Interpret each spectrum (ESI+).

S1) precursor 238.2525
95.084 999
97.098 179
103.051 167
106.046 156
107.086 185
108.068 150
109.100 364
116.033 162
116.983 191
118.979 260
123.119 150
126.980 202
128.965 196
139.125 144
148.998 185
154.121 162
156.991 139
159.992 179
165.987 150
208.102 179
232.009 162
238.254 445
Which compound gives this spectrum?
Best ion formula, uncertain: C16H32N+. Some main peaks are unassigned, so the spectrum may be mixed. RT 11.0 min.

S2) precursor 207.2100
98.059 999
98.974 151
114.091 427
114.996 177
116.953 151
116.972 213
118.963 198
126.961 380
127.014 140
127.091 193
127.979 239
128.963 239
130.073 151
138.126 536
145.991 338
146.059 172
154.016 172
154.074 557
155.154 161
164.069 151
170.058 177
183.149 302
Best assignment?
No annotation. RT 10.6 min.

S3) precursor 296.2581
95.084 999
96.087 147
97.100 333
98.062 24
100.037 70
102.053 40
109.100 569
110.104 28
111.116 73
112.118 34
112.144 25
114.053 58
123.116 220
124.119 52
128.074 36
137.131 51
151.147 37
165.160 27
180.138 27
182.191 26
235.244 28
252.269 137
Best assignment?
Losses from the precursor: CO2 to 252.269. Main product ions: 123.116 C9H15+, 109.100 C8H13+, 97.100 C7H13+, 95.084 C7H11+. Ion C18H34NO2+, likely [M+H]+ of C18H33NO2; structure open. RT 12.5 min.

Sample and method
Source: Photorhabdus or Xenorhabdus
Acquired on: impact
Preparation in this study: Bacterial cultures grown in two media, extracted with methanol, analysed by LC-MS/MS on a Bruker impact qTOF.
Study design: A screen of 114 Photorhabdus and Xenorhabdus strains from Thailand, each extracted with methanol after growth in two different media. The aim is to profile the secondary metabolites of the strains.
Method: Bruker impact qTOF LC-MS/MS
Extract: methanol
Material: bacterial culture extract
Study: PhotoXeno Thai screen
